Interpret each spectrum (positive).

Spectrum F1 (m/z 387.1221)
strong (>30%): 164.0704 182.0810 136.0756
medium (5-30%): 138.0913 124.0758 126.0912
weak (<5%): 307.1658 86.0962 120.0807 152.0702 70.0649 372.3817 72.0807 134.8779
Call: Ranked ion formulas (unconfirmed): C16H23N2O7S+ (94% of fragment height). Retention 228 s.

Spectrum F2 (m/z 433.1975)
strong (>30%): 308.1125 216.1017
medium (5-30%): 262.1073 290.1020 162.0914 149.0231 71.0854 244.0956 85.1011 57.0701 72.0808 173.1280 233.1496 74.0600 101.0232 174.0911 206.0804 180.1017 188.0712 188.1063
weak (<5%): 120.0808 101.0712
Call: Fragments with one fitting formula: 101.0232 C4H5O3+, 85.1011 C6H13+, 74.0600 C3H8NO+, 72.0808 C4H10N+, 71.0854 C5H11+, 57.0701 C4H9+. Ranked ion formulas (unconfirmed): C22H29N2O7+ (100% of fragment height). Retention 239 s.

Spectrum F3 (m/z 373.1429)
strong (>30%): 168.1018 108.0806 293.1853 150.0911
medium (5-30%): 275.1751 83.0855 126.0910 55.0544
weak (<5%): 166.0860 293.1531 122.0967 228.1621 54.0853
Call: Mass differences fit SO3 to 293.1853. Fragments with one fitting formula: 108.0806 C7H10N+, 83.0855 C6H11+, 55.0544 C4H7+. Ranked ion formulas (unconfirmed): C16H25N2O6S+ (98% of fragment height). Retention 272 s.

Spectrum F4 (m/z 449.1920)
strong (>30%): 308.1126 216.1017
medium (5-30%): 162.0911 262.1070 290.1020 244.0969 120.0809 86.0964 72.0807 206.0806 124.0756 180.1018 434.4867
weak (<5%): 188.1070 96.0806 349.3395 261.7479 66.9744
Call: Fragments with one fitting formula: 120.0809 C8H10N+, 86.0964 C5H12N+, 72.0807 C4H10N+. Ranked ion formulas (unconfirmed): C22H29N2O8+ (87% of fragment height). Retention 276 s.

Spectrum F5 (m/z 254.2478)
strong (>30%): 254.2474 [C16H32NO+ precursor]
medium (5-30%): 69.0698 [C5H9+] 56.0496 [C3H6N+] 55.0545 [C4H7+] 95.0854 [C7H11+] 236.2369 [C16H30N+ loss of H2O] 81.0696 [C6H9+] 224.2361 [C15H30N+ loss of CH2O] 67.0543 [C5H7+] 83.0857 [C6H11+] 237.1835 79.0543 [C6H7+] 57.0701 [C4H9+] 201.0006 60.9674
weak (<5%): 57.9457
Call: Ion C16H32NO+, likely [M+H]+ of C16H31NO; structure open. Estimated probability 0.85. Retention 375 s.

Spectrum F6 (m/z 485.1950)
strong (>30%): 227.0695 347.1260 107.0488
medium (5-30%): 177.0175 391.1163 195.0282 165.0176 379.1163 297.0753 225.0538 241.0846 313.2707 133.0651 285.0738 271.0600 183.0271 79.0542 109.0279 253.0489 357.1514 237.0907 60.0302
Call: Fragments with one fitting formula: 79.0542 C6H7+. Ranked ion formulas (unconfirmed): C30H29O6+ (91% of fragment height). Retention 406 s.

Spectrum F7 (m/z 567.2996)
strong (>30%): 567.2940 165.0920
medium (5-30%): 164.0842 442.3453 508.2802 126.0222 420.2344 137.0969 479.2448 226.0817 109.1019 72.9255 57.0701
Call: Fragments with one fitting formula: 137.0969 C9H13O+, 109.1019 C8H13+, 57.0701 C4H9+. Retention 489 s.

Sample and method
Organism or sample type: Mus musculus
Instrument: Q Exactive
Title: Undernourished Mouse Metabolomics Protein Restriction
